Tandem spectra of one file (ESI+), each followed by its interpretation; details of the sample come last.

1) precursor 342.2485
strong (>30%): 342.248 [C15H36NO7+ (precursor)] 297.190 [C13H29O7+ loss of C2H7N] 147.102 [C7H15O3+] 133.086 [C6H13O3+] 103.076 [C5H11O2+] 89.060 [C4H9O2+]
medium (5-30%): 298.194 297.160 195.123 [C8H19O5+] 193.100 177.115 167.120 149.071 123.093 87.046 [C4H7O2+]
weak (<5%): 158.120 114.093 104.080
Interpretation: Ion C15H36NO7+, likely [M+NH4]+ of C15H32O7; structure open. A better scan would help confirm this. Estimated probability 0.71. Retention 123 s.

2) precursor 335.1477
strong (>30%): 335.148 [C13H28KO7+ (precursor)]
medium (5-30%): 317.138 [C13H26KO6+ loss of H2O]
weak (<5%): 318.141 291.115 289.826 233.072 214.061 213.065 192.080 158.119 149.072 [C8H14K+] 145.075 123.093 114.129 114.092
Interpretation: Ion C13H28KO7+, likely [M+K]+ of C13H28O7; structure open. This ion alone may not settle the call. Estimated probability 0.87. Retention 124 s.

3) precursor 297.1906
strong (>30%): 149.071 133.086 [C6H13O3+] 103.076 [C5H11O2+] 89.060 [C4H9O2+]
medium (5-30%): 261.133 255.133 236.103 219.076 193.097 192.076 177.112 [C8H17O4+] 173.081 155.070 147.101 [C7H15O3+] 123.092 107.070 [C4H11O3+] 104.079 87.044 [C4H7O2+]
Interpretation: [M+H]+ of C13H28O7; a weak lead is hexaethylene glycol monomethyl ether, COCCOCCOCCOCCOCCOCCO or something close to it. Class: Organooxygen compounds. Estimated probability 0.52. Retention 125 s.
Candidates for C13H28O7 [M+H]+, with the chance of each: 44% hexaethylene glycol monomethyl ether, COCCOCCOCCOCCOCCOCCO; 56% not listed

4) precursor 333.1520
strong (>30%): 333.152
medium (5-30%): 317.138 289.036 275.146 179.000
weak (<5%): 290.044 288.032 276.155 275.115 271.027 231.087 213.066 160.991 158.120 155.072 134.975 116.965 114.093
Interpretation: Reads as metal adduct ion. Estimated probability 0.55. Retention 125 s.

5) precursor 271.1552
strong (>30%): 123.092 [C7H11N2+]
medium (5-30%): 271.156 [C15H19N4O+ (precursor)] 256.144 184.133 163.028 149.071 [C8H9N2O+] 124.095 124.076 [C7H10NO+] 114.092 [C6H12NO+] 106.066 [C7H8N+]
weak (<5%): 181.039 156.175 141.093 119.002 108.070 103.077
Interpretation: Ion formula probably C15H19N4O+. Estimated probability 0.54. Retention 126 s.
Candidates for C15H18N4O [M+H]+, with the chance of each: 23% 1,3-bis(5-amino-2-methylphenyl)urea, Cc1ccc(N)cc1NC(=O)Nc1cc(N)ccc1C; 7% 1,3-bis(3-amino-4-methylphenyl)urea, Cc1ccc(NC(=O)Nc2ccc(C)c(N)c2)cc1N; 70% not listed

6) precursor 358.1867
strong (>30%): 167.118 [C9H15N2O+] 149.071 [C8H9N2O+] 123.092 [C7H11N2+]
medium (5-30%): 358.187 [C18H24N5O3+ (precursor)] 315.181 [C17H23N4O2+ loss of HNCO] 193.097 [C10H13N2O2+] 175.087 [C10H11N2O+] 168.121 166.097 [C8H12N3O+] 149.109 [C9H13N2+] 122.084 114.092 [C6H12NO+] 103.076 [C5H11O2+] 89.060
weak (<5%): 194.103 189.094 150.074 133.087
Interpretation: Ion C18H24N5O3+, likely [M+H]+ of C18H23N5O3; structure open. Estimated probability 0.87. Retention 126 s.

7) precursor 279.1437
strong (>30%): 261.133 [C12H21O6+ loss of H2O] 217.107 [C10H17O5+ loss of C2H6O2] 173.081 [C8H13O4+] 155.070
medium (5-30%): 262.137 174.084 156.074 129.055 [C6H9O3+] 111.044 [C6H7O2+] 101.060 [C5H9O2+] 89.060 [C4H9O2+] 83.050 [C5H7O+]
weak (<5%): 219.076 218.110 199.096 127.075 112.048 107.071
Interpretation: [M+H]+ of C12H22O7; a weak lead is O=C(CCCCC(=O)OCCOCCO)OCCO or something close to it. Class: Fatty Acyls. Estimated probability 0.52. Retention 127 s.
Candidates for C12H22O7 [M+H]+, with the chance of each: 27% O=C(CCCCC(=O)OCCOCCO)OCCO; 3% 6-[2-[2-(2-hydroxyethoxy)ethoxy]ethoxy]-6-oxohexanoic acid, O=C(O)CCCCC(=O)OCCOCCOCCO; 70% not listed

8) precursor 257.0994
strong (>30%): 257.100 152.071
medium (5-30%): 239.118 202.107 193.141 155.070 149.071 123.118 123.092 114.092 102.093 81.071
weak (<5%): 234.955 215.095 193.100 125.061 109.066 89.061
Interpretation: Ion formula probably C10H18NaO6+. This ion alone may not settle the call. Some main peaks are unassigned, so the spectrum may be mixed. Retention 127 s.

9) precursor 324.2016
strong (>30%): 261.134 [C12H21O6+ loss of C2H9NO] 217.110 173.081 [C8H13O4+] 155.070 123.093 114.092 111.046 [C6H7O2+]
medium (5-30%): 262.139 250.124 218.114 177.104 174.087 161.073 156.076 149.073 135.093 89.061 [C4H9O2+] 87.046 [C4H7O2+]
Interpretation: Composition C14H30NO7+; not identified further. Estimated probability 0.97. Retention 128 s.

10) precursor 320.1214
strong (>30%): 320.121 [C13H19N3NaO5+ (precursor)]
weak (<5%): 303.095 [C13H16N2NaO5+ loss of NH3] 289.217 232.069 [C9H11N3NaO3+ loss of C4H8O2] 219.076 214.062 [C11H8N3O2+] 210.126 202.110 [C9H16NO4+] 193.099 [C10H13N2O2+] 188.080 [C8H11N3NaO+] 158.120 [C8H16NO2+] 129.054 114.093 [C6H12NO+] 110.073 102.093 [C5H12NO+] 87.045 [C4H7O2+] 84.082 [C5H10N+]
Interpretation: Ion C13H19N3NaO5+, likely [M+Na]+ of C13H19N3O5; structure open. Estimated probability 0.77. Retention 129 s.

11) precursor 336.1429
strong (>30%): 336.143 [C16H19N5NaO2+ (precursor)]
medium (5-30%): 214.058 [C9H9N3NaO2+]
weak (<5%): 320.124 319.116 [C16H16N4NaO2+ loss of NH3] 293.142 215.062 193.100 188.082 158.118 [C8H16NO2+] 145.074 123.093 [C7H11N2+] 114.092 [C6H12NO+]
Interpretation: Ion C16H19N5NaO2+, likely [M+Na]+ of C16H19N5O2; structure open. Estimated probability 0.89. Retention 130 s.

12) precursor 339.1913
strong (>30%): 233.128 [C13H17N2O2+] 215.118 205.133 [C12H17N2O+] 149.071 [C8H9N2O+] 123.092 [C7H11N2+]
medium (5-30%): 339.191 [C17H27N2O5+ (precursor)] 234.132 217.110 216.121 213.023 193.097 [C10H13N2O2+] 189.138 [C12H17N2+] 187.123 [C12H15N2+] 175.089 [C10H11N2O+] 173.081 [C8H13O4+] 155.070 111.046 [C6H7O2+] 89.060
Interpretation: Ion C17H27N2O5+, likely [M+H]+ of C17H26N2O5; structure open. Estimated probability 0.79. Retention 130 s.

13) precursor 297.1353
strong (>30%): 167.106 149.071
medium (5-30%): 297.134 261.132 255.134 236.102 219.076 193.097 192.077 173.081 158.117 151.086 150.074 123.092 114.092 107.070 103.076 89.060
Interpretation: Possibly a dimer of the ion at 149.071. Fragments with one fitting formula: 107.070 C4H11O3+, 89.060 C4H9O2+. Often a marker: 89.060 (polyethylene glycol unit); isomers are possible. Formula: undetermined. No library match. Retention 131 s.

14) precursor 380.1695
strong (>30%): 380.169 [C18H23N5NaO3+ (precursor)]
medium (5-30%): 214.058 [C9H9N3NaO2+] 114.092 [C6H12NO+]
weak (<5%): 365.293 364.152 363.144 [C18H20N4NaO3+ loss of NH3] 362.174 362.128 361.171 231.122 215.085 215.064 189.102 188.079 155.072 149.072 [C8H9N2O+] 114.129 [C7H16N+]
Interpretation: Ion formula probably C18H23N5NaO3+. Estimated probability 0.67. Retention 133 s.

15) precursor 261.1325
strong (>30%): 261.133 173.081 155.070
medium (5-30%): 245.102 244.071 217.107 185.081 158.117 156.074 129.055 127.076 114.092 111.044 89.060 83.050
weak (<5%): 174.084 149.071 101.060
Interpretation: Likely magnesium adduct ion: MgC12H19N3O2+. Estimated probability 0.65. Retention 134 s.

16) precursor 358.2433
strong (>30%): 341.217 [C15H33O8+ loss of NH3] 147.101 [C7H15O3+ (piece *CCOCCOCCOC)] 133.086 [C6H13O3+] 103.076 [C5H11O2+ (piece *CCOCCOC)] 89.060 [C4H9O2+]
medium (5-30%): 342.220 177.112 [C8H17O4+] 167.118 104.079
weak (<5%): 297.190 221.138 193.097 166.097 149.071 148.105 134.090 123.092 90.063
Interpretation: [M+NH4]+ of C15H32O8, probably COCCOCCOCCOCCOCCOCCOCCO. Class: Organooxygen compounds. Estimated probability 0.76. Retention 134 s.
Candidates for C15H32O8 [M+NH4]+, with the chance of each: 76% COCCOCCOCCOCCOCCOCCOCCO; 24% not listed

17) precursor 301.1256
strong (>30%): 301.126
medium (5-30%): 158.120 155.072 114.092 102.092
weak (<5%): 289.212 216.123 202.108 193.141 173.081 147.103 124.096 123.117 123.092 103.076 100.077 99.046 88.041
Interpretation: Composition C12H22NaO7+; not identified further. This ion alone may not settle the call. Retention 135 s.

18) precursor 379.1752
strong (>30%): 379.178 [C19H24N4NaO3+ (precursor)]
medium (5-30%): 362.124 361.164 [C19H22N4NaO2+ loss of H2O] 214.058 [C9H9N3NaO2+] 114.092 [C6H12NO+]
weak (<5%): 375.461 363.145 [C18H20N4NaO3+ loss of CH4] 362.165 335.141 [C18H20N2NaO3+ loss of CH4N2] 233.071 [C13H10N2NaO+] 231.121 [C10H16N4NaO+] 207.055 189.101 188.079 [C8H11N3NaO+] 158.119 [C8H16NO2+] 123.093 [C7H11N2+] 115.095 110.072 [C5H8N3+]
Interpretation: Ion formula probably C19H24N4NaO3+. Estimated probability 0.61. Retention 135 s.

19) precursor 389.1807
strong (>30%): 389.180 [C18H29O9+ (precursor)] 173.081 [C8H13O4+] 155.070 149.023 [C8H5O3+]
medium (5-30%): 345.153 [C16H25O8+ loss of C2H4O] 217.107 [C10H17O5+] 167.034 [C8H7O4+] 156.074 129.055 [C6H9O3+] 114.092 111.044 [C6H7O2+] 103.076 [C5H11O2+] 89.060 [C4H9O2+] 83.050 [C5H7O+]
weak (<5%): 261.133 [C12H21O6+] 133.086 [C6H13O3+] 127.077 [C7H11O2+] 113.061
Interpretation: [M+H]+ of C18H28O9; best candidate, uncertain: 1,4,7,14,17-pentaoxacyclotricosane-8,13,18,23-tetrone, O=C1CCCCC(=O)OCCOC(=O)CCCCC(=O)OCCOCCO1. Estimated probability 0.65. Retention 136 s.
Candidates for C18H28O9 [M+H]+, with the chance of each: 65% 1,4,7,14,17-pentaoxacyclotricosane-8,13,18,23-tetrone, O=C1CCCCC(=O)OCCOC(=O)CCCCC(=O)OCCOCCO1; 35% not listed

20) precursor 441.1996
strong (>30%): 441.201 [C23H26N6NaO2+ (precursor)]
medium (5-30%): 319.117 293.137 [C15H18N4NaO+] 114.092 [C6H12NO+]
weak (<5%): 320.120 319.083 317.656 294.143 208.226 155.072 145.076 141.076 134.046 115.096 103.077
Interpretation: Ion C23H26N6NaO2+, likely [M+Na]+ of C23H26N6O2; structure open. Class: Benzene and substituted derivatives. This ion alone may not settle the call. Estimated probability 0.83. Retention 136 s.

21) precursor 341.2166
strong (>30%): 133.086 [C6H13O3+] 103.076 [C5H11O2+] 89.060 [C4H9O2+]
medium (5-30%): 177.112 [C8H17O4+] 173.071 149.071 147.102 [C7H15O3+] 104.079 90.064 87.045 [C4H7O2+]
weak (<5%): 229.191 217.096 193.097 158.118 145.076 134.089 123.092 107.071 [C4H11O3+]
Interpretation: [M+H]+ of C15H32O8; a weak lead is COCCOCCOCCOCCOCCOCCOCCO or something close to it. Class: Organooxygen compounds. Estimated probability 0.52. Retention 137 s.
Candidates for C15H32O8 [M+H]+, with the chance of each: 40% COCCOCCOCCOCCOCCOCCOCCO; 60% not listed

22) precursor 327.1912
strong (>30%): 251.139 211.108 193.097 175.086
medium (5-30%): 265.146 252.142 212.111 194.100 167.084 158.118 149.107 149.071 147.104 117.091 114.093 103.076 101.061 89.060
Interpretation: Fragments with one fitting formula: 89.060 C4H9O2+. Ranked ion formulas (unconfirmed): C16H27N2O5+ (88% of fragment height). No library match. Retention 138 s.

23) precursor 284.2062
strong (>30%): 147.101 [C7H15O3+ (piece *CCOCCOCCOC)] 103.076 [C5H11O2+ (piece *CCOCCOC)]
medium (5-30%): 267.180 [C12H27O6+ loss of NH3] 207.113 167.081 149.071 104.079
weak (<5%): 284.206 [C12H30NO6+ (precursor)] 208.116 168.085 150.075 148.105 133.086 [C6H13O3+ (piece *COCCOCCOC)] 121.076 114.092 89.060 [C4H9O2+ (piece *COCCOC)]
Interpretation: [M+NH4]+ of C12H26O6, probably 2,5,8,11,14,17-Hexaoxaoctadecane, COCCOCCOCCOCCOCCOC. Estimated probability 0.81. Retention 139 s.
Candidates for C12H26O6 [M+NH4]+, with the chance of each: 81% 2,5,8,11,14,17-Hexaoxaoctadecane, COCCOCCOCCOCCOCCOC; 19% not listed

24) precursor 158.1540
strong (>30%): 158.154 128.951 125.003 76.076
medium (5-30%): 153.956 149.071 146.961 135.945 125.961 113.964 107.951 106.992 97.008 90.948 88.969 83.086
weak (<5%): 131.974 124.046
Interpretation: Ion C9H20NO+, likely [M+H]+ of C9H19NO; structure open. Some main peaks are unassigned, so the spectrum may be mixed. Retention 139 s.

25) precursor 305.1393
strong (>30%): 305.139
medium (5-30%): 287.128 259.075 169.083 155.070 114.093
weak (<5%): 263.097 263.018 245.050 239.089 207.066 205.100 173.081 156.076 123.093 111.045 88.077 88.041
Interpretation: Neutral losses: H2O to 287.128. Fragments with one fitting formula: 123.093 C7H11N2+, 88.077 C4H10NO+, 88.041 C3H6NO2+. Formula: undetermined. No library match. Retention 139 s.

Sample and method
Species: Homo sapiens
Mass spectrometer: Q Exactive
Study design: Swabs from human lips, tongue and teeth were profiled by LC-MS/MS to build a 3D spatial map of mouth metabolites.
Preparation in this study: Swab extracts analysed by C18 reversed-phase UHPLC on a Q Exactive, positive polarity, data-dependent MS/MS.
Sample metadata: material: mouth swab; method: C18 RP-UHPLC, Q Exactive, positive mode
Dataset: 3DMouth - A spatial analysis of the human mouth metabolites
